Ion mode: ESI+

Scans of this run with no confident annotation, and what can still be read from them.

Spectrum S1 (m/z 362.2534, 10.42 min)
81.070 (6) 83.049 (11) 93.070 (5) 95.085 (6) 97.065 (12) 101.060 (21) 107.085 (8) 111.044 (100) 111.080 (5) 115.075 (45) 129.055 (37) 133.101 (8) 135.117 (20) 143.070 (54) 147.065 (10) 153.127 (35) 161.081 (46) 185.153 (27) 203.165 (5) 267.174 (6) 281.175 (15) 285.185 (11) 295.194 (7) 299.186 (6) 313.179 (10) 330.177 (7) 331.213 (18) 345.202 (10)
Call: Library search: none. Formula: undetermined. Low-mass fragments fit 161.081 C7H13O4+, 153.127 C10H17O+, 147.065 C6H11O4+, 143.070 C7H11O3+, 135.117 C10H15+, 129.055 C6H9O3+, 115.075 C6H11O2+, 111.080 C7H11O+, 111.044 C6H7O2+, 107.085 C8H11+, 101.060 C5H9O2+, 97.065 C6H9O+, 95.085 C7H11+, 93.070 C7H9+, 83.049 C5H7O+, 81.070 C6H9+.

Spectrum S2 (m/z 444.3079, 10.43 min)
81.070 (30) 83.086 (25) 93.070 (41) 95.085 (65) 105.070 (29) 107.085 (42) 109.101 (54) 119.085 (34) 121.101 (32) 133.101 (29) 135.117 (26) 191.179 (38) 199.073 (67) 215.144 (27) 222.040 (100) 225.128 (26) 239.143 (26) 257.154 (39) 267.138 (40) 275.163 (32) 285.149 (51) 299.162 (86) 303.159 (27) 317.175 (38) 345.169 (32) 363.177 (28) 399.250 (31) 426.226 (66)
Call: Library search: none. Formula: undetermined. Low-mass fragments fit 135.117 C10H15+, 121.101 C9H13+, 119.085 C9H11+, 109.101 C8H13+, 107.085 C8H11+, 105.070 C8H9+, 95.085 C7H11+, 93.070 C7H9+, 83.086 C6H11+, 81.070 C6H9+.

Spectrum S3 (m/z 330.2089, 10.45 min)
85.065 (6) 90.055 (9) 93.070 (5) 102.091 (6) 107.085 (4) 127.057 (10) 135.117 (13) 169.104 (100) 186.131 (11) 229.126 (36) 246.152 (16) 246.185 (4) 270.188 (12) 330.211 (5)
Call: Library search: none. Formula: undetermined. Low-mass fragments fit 135.117 C10H15+, 102.091 C5H12NO+, 90.055 C3H8NO2+, 85.065 C5H9O+.

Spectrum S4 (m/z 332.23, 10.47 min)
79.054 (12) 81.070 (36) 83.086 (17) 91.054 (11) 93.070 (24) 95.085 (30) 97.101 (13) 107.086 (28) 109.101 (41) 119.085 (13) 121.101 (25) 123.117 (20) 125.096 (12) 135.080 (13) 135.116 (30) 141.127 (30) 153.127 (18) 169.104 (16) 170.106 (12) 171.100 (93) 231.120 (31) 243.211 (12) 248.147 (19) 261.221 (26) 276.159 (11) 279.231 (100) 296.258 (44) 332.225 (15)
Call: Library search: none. Formula: undetermined. Low-mass fragments fit 153.127 C10H17O+, 141.127 C9H17O+, 135.116 C10H15+, 135.080 C9H11O+, 125.096 C8H13O+, 123.117 C9H15+, 121.101 C9H13+, 119.085 C9H11+, 109.101 C8H13+, 107.086 C8H11+, 97.101 C7H13+, 95.085 C7H11+, 93.070 C7H9+, 91.054 C7H7+, 83.086 C6H11+, 81.070 C6H9+, 79.054 C6H7+.

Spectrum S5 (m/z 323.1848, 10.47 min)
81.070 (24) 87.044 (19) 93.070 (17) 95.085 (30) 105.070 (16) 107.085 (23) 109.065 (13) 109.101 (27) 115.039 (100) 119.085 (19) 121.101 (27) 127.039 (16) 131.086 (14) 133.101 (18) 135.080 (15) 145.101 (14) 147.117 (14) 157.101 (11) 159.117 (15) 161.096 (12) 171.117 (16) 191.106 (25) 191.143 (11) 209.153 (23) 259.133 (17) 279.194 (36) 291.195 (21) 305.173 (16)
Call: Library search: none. Formula: undetermined. Low-mass fragments fit 171.117 C13H15+, 159.117 C12H15+, 157.101 C12H13+, 147.117 C11H15+, 135.080 C9H11O+, 131.086 C10H11+, 127.039 C6H7O3+, 121.101 C9H13+, 119.085 C9H11+, 115.039 C5H7O3+, 109.101 C8H13+, 109.065 C7H9O+, 107.085 C8H11+, 105.070 C8H9+, 95.085 C7H11+, 93.070 C7H9+, 87.044 C4H7O2+, 81.070 C6H9+.

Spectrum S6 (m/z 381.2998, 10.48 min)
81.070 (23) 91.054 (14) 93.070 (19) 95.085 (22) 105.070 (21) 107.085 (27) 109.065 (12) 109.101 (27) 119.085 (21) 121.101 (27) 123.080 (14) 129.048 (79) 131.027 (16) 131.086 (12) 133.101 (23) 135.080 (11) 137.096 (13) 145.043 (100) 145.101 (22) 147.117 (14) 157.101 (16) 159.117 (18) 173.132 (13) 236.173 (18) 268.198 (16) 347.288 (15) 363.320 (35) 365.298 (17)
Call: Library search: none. Formula: undetermined. Low-mass fragments fit 173.132 C13H17+, 159.117 C12H15+, 157.101 C12H13+, 147.117 C11H15+, 137.096 C9H13O+, 135.080 C9H11O+, 131.086 C10H11+, 123.080 C8H11O+, 121.101 C9H13+, 119.085 C9H11+, 109.101 C8H13+, 109.065 C7H9O+, 107.085 C8H11+, 105.070 C8H9+, 95.085 C7H11+, 93.070 C7H9+, 91.054 C7H7+, 81.070 C6H9+.

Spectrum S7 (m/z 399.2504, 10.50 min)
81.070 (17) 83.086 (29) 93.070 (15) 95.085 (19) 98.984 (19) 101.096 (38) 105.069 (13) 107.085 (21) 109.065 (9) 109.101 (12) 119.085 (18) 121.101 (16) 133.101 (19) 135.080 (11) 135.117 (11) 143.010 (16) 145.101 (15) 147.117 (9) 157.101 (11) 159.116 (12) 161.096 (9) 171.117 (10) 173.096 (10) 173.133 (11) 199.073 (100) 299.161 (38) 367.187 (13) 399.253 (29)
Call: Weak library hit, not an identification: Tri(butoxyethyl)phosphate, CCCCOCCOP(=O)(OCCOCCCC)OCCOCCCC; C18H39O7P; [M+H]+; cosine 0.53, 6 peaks. Formula: undetermined. Low-mass fragments fit 173.133 C13H17+, 171.117 C13H15+, 159.116 C12H15+, 157.101 C12H13+, 147.117 C11H15+, 135.117 C10H15+, 135.080 C9H11O+, 121.101 C9H13+, 119.085 C9H11+, 109.101 C8H13+, 109.065 C7H9O+, 107.085 C8H11+, 105.069 C8H9+, 101.096 C6H13O+, 95.085 C7H11+, 93.070 C7H9+, 83.086 C6H11+, 81.070 C6H9+.

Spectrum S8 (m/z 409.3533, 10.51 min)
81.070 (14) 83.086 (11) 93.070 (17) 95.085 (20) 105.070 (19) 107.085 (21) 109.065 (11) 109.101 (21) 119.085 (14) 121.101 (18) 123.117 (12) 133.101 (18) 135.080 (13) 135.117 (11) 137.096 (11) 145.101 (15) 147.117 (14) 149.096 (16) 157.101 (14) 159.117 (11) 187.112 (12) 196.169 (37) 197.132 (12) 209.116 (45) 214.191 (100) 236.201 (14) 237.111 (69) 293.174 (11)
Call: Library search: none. Formula: undetermined. Low-mass fragments fit 159.117 C12H15+, 157.101 C12H13+, 149.096 C10H13O+, 147.117 C11H15+, 137.096 C9H13O+, 135.117 C10H15+, 135.080 C9H11O+, 123.117 C9H15+, 121.101 C9H13+, 119.085 C9H11+, 109.101 C8H13+, 109.065 C7H9O+, 107.085 C8H11+, 105.070 C8H9+, 95.085 C7H11+, 93.070 C7H9+, 83.086 C6H11+, 81.070 C6H9+.

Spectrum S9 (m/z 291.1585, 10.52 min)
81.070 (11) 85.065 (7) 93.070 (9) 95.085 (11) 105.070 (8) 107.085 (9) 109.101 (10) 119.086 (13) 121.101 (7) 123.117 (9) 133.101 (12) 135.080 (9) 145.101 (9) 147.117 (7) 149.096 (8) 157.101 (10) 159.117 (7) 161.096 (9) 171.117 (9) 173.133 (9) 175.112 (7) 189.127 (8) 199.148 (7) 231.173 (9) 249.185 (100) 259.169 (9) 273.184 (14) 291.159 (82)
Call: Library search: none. Formula: undetermined. Low-mass fragments fit 173.133 C13H17+, 171.117 C13H15+, 159.117 C12H15+, 157.101 C12H13+, 149.096 C10H13O+, 147.117 C11H15+, 135.080 C9H11O+, 123.117 C9H15+, 121.101 C9H13+, 119.086 C9H11+, 109.101 C8H13+, 107.085 C8H11+, 105.070 C8H9+, 95.085 C7H11+, 93.070 C7H9+, 85.065 C5H9O+, 81.070 C6H9+.

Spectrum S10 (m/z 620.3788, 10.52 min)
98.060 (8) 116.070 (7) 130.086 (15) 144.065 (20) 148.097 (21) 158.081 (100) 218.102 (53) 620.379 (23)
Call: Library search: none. Formula: undetermined. Low-mass fragments fit 158.081 C7H12NO3+, 148.097 C6H14NO3+, 144.065 C6H10NO3+, 130.086 C6H12NO2+, 116.070 C5H10NO2+, 98.060 C5H8NO+.

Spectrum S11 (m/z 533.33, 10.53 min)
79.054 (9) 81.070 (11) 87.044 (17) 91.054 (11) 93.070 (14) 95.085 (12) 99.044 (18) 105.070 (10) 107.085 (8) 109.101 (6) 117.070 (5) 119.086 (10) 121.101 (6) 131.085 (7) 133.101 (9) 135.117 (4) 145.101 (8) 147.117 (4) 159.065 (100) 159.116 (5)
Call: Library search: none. Formula: undetermined. Low-mass fragments fit 159.065 C7H11O4+, 131.085 C10H11+, 121.101 C9H13+, 119.086 C9H11+, 117.070 C9H9+, 109.101 C8H13+, 107.085 C8H11+, 105.070 C8H9+, 99.044 C5H7O2+, 95.085 C7H11+, 93.070 C7H9+, 91.054 C7H7+, 87.044 C4H7O2+, 81.070 C6H9+, 79.054 C6H7+.

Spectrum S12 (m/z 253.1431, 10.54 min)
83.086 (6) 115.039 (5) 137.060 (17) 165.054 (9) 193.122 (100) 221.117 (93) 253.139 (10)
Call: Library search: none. Formula: undetermined. Low-mass fragments fit 115.039 C5H7O3+, 83.086 C6H11+.

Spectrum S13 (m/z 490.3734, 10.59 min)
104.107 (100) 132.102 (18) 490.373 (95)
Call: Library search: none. Formula: undetermined. Low-mass fragments fit 132.102 C6H14NO2+, 104.107 C5H14NO+.

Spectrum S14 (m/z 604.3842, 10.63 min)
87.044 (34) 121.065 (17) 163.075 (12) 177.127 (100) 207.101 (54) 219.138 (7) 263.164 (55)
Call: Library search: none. Formula: undetermined. Low-mass fragments fit 121.065 C8H9O+, 87.044 C4H7O2+.

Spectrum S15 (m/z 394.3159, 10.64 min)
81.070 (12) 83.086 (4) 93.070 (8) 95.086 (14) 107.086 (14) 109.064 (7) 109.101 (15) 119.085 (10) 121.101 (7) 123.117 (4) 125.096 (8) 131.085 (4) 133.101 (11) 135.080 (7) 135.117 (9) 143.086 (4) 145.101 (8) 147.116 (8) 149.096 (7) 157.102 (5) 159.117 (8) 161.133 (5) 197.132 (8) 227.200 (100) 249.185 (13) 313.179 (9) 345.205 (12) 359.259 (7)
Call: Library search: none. Formula: undetermined. Low-mass fragments fit 159.117 C12H15+, 149.096 C10H13O+, 147.116 C11H15+, 135.117 C10H15+, 135.080 C9H11O+, 125.096 C8H13O+, 121.101 C9H13+, 119.085 C9H11+, 109.101 C8H13+, 109.064 C7H9O+, 107.086 C8H11+, 95.086 C7H11+, 93.070 C7H9+, 81.070 C6H9+.
